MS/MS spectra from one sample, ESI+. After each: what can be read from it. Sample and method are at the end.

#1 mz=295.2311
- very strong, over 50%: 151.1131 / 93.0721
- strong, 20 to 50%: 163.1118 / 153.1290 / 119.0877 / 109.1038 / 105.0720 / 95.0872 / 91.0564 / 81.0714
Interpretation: C18H31O3+; most likely C18H30O3 as [M+H]+. No structure assigned. Retention time: 7.3 min.

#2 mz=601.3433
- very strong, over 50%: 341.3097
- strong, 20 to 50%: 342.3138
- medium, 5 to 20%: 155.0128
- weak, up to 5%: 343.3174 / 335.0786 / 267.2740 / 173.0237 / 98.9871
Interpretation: The ion is C27H54O12P+. Retention time: 7.4 min.

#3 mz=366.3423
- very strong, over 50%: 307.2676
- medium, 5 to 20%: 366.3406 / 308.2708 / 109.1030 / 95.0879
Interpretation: Neutral losses: C3H9N to 307.2676. Small ions: 109.1030 C8H13+. Retention time: 7.4 min.

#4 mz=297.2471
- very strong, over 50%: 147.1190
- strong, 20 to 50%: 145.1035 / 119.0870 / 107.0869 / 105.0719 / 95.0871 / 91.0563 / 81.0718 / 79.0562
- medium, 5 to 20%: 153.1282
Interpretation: Small ions: 107.0869 C8H11+, 95.0871 C7H11+. Retention time: 7.6 min.

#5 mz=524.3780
- very strong, over 50%: 184.0756
- strong, 20 to 50%: 104.1086 [C5H14NO+]
- medium, 5 to 20%: 524.3773 [C26H55NO7P+ precursor] / 185.0789 / 125.0014 [C2H6O4P+]
- weak, up to 5%: 506.3640 [C26H53NO6P+ loss of H2O] / 341.3083 / 86.0982
Interpretation: The ion is C26H55NO7P+. Class: Glycerophospholipids. This scan alone may not settle the call. Retention time: 7.7 min.

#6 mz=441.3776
- very strong, over 50%: 340.3248 / 283.2634 [C18H35O2+] / 229.1992 / 203.1808 [C15H23+] / 175.1500 [C13H19+] / 163.1501 [C12H19+] / 149.1346 / 121.1034
- strong, 20 to 50%: 161.1332 [C12H17+] / 135.1178 [C10H15+]
Interpretation: The ion is C30H49O2+. Retention time: 7.8 min.

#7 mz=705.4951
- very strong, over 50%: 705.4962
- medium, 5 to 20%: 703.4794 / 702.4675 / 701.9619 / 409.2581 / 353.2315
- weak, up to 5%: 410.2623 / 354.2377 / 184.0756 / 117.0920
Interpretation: C39H70NaO9+; most likely C39H70O9 as [M+Na]+. No structure assigned. Retention time: 7.9 min.

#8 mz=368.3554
- very strong, over 50%: 309.2808 [C20H37O2+ loss of C3H9N]
- medium, 5 to 20%: 368.3521 [C23H46NO2+ precursor] / 310.2858
- weak, up to 5%: 311.2884 / 184.0766 / 121.1017
Interpretation: Tentatively the lipid FA 18:1 ester of choline (C23H46NO2, [M]+). Retention time: 7.9 min.

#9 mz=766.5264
- very strong, over 50%: 507.4073 [C31H55O5+]
- strong, 20 to 50%: 607.4959 [C37H67O6+] / 590.4888 / 589.4855 [C37H65O5+] / 508.4105
- medium, 5 to 20%: 630.4155 / 608.4973 / 313.2759 [C19H37O3+] / 277.2175 [C18H29O2+] / 239.2386 [C16H31O+]
Interpretation: Tentatively the lipid PE 34:1;O3 (C39H76NO11P, [M+H]+). Retention time: 8.0 min.

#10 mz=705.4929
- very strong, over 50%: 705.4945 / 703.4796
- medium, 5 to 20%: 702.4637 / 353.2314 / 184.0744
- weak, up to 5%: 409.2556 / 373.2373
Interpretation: C39H70NaO9+; most likely C39H70O9 as [M+Na]+. No structure assigned. Retention time: 8.0 min.

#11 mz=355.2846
- very strong, over 50%: 355.2840 [C21H39O4+ precursor]
- strong, 20 to 50%: 95.0854 [C7H11+]
- medium, 5 to 20%: 263.2385 [C18H31O+ loss of C3H8O3] / 245.2270 [C18H29+] / 149.1319 [C11H17+] / 147.1169 [C11H15+] / 123.1182 [C9H15+] / 109.0996 [C8H13+] / 81.0714 [C6H9+] / 79.0559 [C6H7+]
Interpretation: C21H39O4+; most likely C21H38O4 as [M+H]+. No structure assigned. Retention time: 8.2 min.

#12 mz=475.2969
- very strong, over 50%: 363.1718 [C20H28O4P+] / 307.1090 [C16H20O4P+] / 251.0464
- strong, 20 to 50%: 364.1751
- medium, 5 to 20%: 419.2340 [C24H36O4P+ loss of C4H8] / 308.1129 / 252.0513
Interpretation: Tentatively bis(2,4-ditert-butylphenyl) hydrogen phosphate, CC(C)(C)c1ccc(OP(=O)(O)Oc2ccc(C(C)(C)C)cc2C(C)(C)C)c(C(C)(C)C)c1 (C28H43O4P, [M+H]+). Class: Organic phosphoric acids and derivatives. Retention time: 8.3 min.
Chance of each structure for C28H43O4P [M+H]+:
0.57 bis(2,4-ditert-butylphenyl) hydrogen phosphate, CC(C)(C)c1ccc(OP(=O)(O)Oc2ccc(C(C)(C)C)cc2C(C)(C)C)c(C(C)(C)C)c1
0.43 not listed

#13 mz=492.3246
- very strong, over 50%: 363.1713 [C20H28O4P+] / 307.1095 [C16H20O4P+]
- strong, 20 to 50%: 419.2354 [C24H36O4P+ loss of C4H11N] / 364.1764 / 251.0459 [C12H12O4P+]
- medium, 5 to 20%: 475.2965 [C28H44O4P+ loss of NH3] / 420.2401 / 308.1122
- weak, up to 5%: 441.2247 / 252.0481
Interpretation: Tentatively bis(2,4-ditert-butylphenyl) hydrogen phosphate, CC(C)(C)c1ccc(OP(=O)(O)Oc2ccc(C(C)(C)C)cc2C(C)(C)C)c(C(C)(C)C)c1 (C28H43O4P, [M+NH4]+). Class: Organic phosphoric acids and derivatives. Retention time: 8.3 min.
Chance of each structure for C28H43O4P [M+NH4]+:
0.64 bis(2,4-ditert-butylphenyl) hydrogen phosphate, CC(C)(C)c1ccc(OP(=O)(O)Oc2ccc(C(C)(C)C)cc2C(C)(C)C)c(C(C)(C)C)c1
0.04 bis(2,6-ditert-butylphenyl) hydrogen phosphate, CC(C)(C)c1cccc(C(C)(C)C)c1OP(=O)(O)Oc1c(C(C)(C)C)cccc1C(C)(C)C
0.03 bis(3,5-ditert-butylphenyl) hydrogen phosphate, CC(C)(C)c1cc(OP(=O)(O)Oc2cc(C(C)(C)C)cc(C(C)(C)C)c2)cc(C(C)(C)C)c1
0.29 not listed

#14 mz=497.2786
- very strong, over 50%: 497.2769 [C28H43NaO4P+ precursor]
- strong, 20 to 50%: 441.2172 [C24H35NaO4P+ loss of C4H8]
- medium, 5 to 20%: 442.2203 / 184.0704
- weak, up to 5%: 365.1809 / 309.1123
Interpretation: Tentatively bis(2,4-ditert-butylphenyl) hydrogen phosphate, CC(C)(C)c1ccc(OP(=O)(O)Oc2ccc(C(C)(C)C)cc2C(C)(C)C)c(C(C)(C)C)c1 (C28H43O4P, [M+Na]+). This ion alone may not settle the call. Retention time: 8.3 min.

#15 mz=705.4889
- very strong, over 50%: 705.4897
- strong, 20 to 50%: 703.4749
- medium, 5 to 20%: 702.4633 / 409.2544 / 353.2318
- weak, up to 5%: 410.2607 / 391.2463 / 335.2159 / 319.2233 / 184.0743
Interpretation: C39H70NaO9+; most likely C39H70O9 as [M+Na]+. No structure assigned. Retention time: 8.3 min.

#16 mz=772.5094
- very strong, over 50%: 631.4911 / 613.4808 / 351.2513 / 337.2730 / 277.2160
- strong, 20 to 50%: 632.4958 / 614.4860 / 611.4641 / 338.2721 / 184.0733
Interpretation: Neutral losses: C2H8NO4P to 631.4911. Retention time: 8.4 min.

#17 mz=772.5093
- very strong, over 50%: 614.4849 / 613.4802 / 184.0730 [C5H15NO4P+]
- strong, 20 to 50%: 629.4752 / 615.4917 / 611.4622 / 595.4689 / 335.2560 [C21H35O3+] / 277.2143 [C18H29O2+] / 261.2178
Interpretation: Tentative composition C41H75NO10P+. Retention time: 8.5 min.

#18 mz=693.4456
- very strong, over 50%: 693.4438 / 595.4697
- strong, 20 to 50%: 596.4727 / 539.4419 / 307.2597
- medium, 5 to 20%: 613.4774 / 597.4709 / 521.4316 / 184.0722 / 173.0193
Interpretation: Neutral losses: H3PO4 to 595.4697. Ranked ion formulas (unconfirmed): C34H66N2O10P+ 0.16; C37H67NaO8P+ 0.12. Retention time: 8.5 min.

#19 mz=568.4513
- very strong, over 50%: 368.3490 [C23H46NO2+]
- strong, 20 to 50%: 568.4493 / 369.3518 / 311.2921 [C20H39O2+]
- medium, 5 to 20%: 503.3102 / 445.2710 / 312.2987 / 123.1163 [C9H15+] / 115.0741 [C6H11O2+] / 102.0919 [C5H12NO+]
Interpretation: C33H62NO6+; most likely C33H61NO6 as [M+H]+. No structure assigned. Retention time: 8.8 min.
Chance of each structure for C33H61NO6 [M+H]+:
0.21 CCCCCCCCCCCCCCCCCC(=O)OCCN1C(C)(C)CC(OC(=O)CCC(=O)O)CC1(C)C (in silico)
0.79 not listed

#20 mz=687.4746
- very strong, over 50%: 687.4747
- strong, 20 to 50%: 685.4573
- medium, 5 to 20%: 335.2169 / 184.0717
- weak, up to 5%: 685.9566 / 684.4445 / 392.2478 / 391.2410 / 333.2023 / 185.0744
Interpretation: Ranked ion formulas (unconfirmed): C41H68O6P+ 0.09. Retention time: 8.9 min.

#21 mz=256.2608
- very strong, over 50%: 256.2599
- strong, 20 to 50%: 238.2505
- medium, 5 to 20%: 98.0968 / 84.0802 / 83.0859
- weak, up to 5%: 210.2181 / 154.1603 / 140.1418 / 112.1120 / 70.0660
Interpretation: Neutral losses: H2O to 238.2505, C2H6O to 210.2181. Ranked ion formulas (unconfirmed): C16H34NO+ 0.87. If right, neutral C16H33NO, [M+H]+. If C16H34NO+: fragment formulas: 238.2505 C16H32N+, 154.1603 C10H20N+, 140.1418 C9H18N+, 112.1120 C7H14N+, 98.0968 C6H12N+, 84.0802 C5H10N+, 83.0859 C6H11+, 70.0660 C4H8N+. Retention time: 9.2 min.

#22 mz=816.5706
- very strong, over 50%: 184.0722 [C5H15NO4P+]
- medium, 5 to 20%: 816.5698 [C44H83NO10P+ precursor] / 761.4672 / 638.4805 / 637.4762 / 185.0757
- weak, up to 5%: 762.4738
Interpretation: Tentative composition C44H83NO10P+. Class: Glycerophospholipids. Retention time: 9.3 min.

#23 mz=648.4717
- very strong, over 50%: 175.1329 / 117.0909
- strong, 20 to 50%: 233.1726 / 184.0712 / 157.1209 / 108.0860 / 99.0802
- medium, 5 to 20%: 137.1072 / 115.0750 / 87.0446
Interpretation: Small ions: 87.0446 C4H7O2+. Retention time: 9.3 min.

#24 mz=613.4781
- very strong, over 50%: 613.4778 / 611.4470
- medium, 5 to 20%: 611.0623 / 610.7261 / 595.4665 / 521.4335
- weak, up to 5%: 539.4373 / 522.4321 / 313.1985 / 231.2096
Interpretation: Tentative composition C39H65O5+. This scan alone may not settle the call. Retention time: 9.3 min.

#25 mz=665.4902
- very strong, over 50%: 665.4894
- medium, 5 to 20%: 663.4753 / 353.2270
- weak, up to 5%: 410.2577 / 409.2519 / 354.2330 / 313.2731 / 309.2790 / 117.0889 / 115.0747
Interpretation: Tentative composition C37H70NaO8+. Retention time: 9.4 min.

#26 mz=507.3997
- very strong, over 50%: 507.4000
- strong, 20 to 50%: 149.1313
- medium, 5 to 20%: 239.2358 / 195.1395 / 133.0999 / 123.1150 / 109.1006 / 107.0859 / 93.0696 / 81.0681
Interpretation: Ranked ion formulas (unconfirmed): C31H55O5+ 0.11; C26H55N2O7+ 0.10. Retention time: 9.5 min.

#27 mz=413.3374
- very strong, over 50%: 413.3376 [C28H45O2+ precursor]
- medium, 5 to 20%: 395.3282 [C28H43O+ loss of H2O] / 377.3204 [C28H41+ loss of 2 H2O] / 271.2009 / 253.1930 [C19H25+] / 175.1124 [C12H15O+] / 159.1147 / 121.0978 / 109.0986 / 69.0701 [C5H9+]
Interpretation: Tentative composition C28H45O2+. Class: Steroids and steroid derivatives. Retention time: 9.5 min.
Chance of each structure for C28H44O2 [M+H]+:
0.47 1alpha-hydroxyvitamin D2, C=C1C(=CC=C2CCCC3(C)C2CCC3C(C)C=CC(C)C(C)C)CC(O)CC1O
0.53 not listed

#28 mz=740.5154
- very strong, over 50%: 599.4979
- strong, 20 to 50%: 600.5015
- medium, 5 to 20%: 738.1414 / 737.8057 / 737.4708 / 601.5057 / 317.2441 [C21H33O2+] / 309.2766 [C20H37O2+] / 304.2611 / 261.2207 [C18H29O+]
Interpretation: C41H75NO8P+; most likely C41H74NO8P as [M+H]+. No structure assigned. Class: Glycerophospholipids. Retention time: 9.6 min.

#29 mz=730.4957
- very strong, over 50%: 728.9928 / 728.4907 / 589.4780 / 573.4824
- strong, 20 to 50%: 590.4822 / 574.4866 / 277.2133 [C18H29O2+]
- medium, 5 to 20%: 591.4834 / 571.4670 / 313.2719 [C19H37O3+]
Interpretation: C39H73NO9P+; most likely C39H72NO9P as [M+H]+. No structure assigned. Class: Glycerophospholipids. Retention time: 9.6 min.

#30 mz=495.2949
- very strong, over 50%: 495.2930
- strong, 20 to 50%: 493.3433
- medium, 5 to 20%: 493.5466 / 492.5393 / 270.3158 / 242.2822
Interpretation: Tentative composition C33H39N2O2+. This scan alone may not settle the call. Retention time: 9.8 min.

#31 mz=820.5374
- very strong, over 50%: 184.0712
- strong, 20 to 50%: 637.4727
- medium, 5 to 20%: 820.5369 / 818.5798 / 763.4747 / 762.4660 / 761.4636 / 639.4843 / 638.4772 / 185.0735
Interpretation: Tentative composition C44H80NNaO9P+. Class: Glycerophospholipids. This scan alone may not settle the call. Retention time: 9.8 min.

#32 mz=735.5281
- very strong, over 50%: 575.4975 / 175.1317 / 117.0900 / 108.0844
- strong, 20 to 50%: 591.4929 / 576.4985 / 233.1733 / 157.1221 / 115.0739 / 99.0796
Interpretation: No confident match or formula. Retention time: 9.9 min.

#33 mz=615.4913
- very strong, over 50%: 615.4920 [C39H67O5+ precursor]
- strong, 20 to 50%: 597.4812 [C39H65O4+ loss of H2O] / 337.2697 / 335.2548 [C21H35O3+] / 261.2186 [C18H29O+]
- medium, 5 to 20%: 149.1295 / 135.1152 [C10H15+] / 121.0994 [C9H13+] / 109.0995 [C8H13+] / 95.0849 [C7H11+]
Interpretation: The ion is C39H67O5+. Retention time: 9.9 min.

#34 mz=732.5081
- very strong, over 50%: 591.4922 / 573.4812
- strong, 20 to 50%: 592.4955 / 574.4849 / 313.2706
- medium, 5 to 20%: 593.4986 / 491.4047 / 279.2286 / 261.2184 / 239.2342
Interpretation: Neutral losses: C2H8NO4P to 591.4922. Ranked ion formulas (unconfirmed): C42H70NO9+ 0.26. Retention time: 10.0 min.

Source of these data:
Source given for the study: food metagenome
MS platform: maXis
Material: soylent
Method: dilution 1x
Study: GFOP - subsets - Qemistree
Keywords: food, global foodomics
Accession: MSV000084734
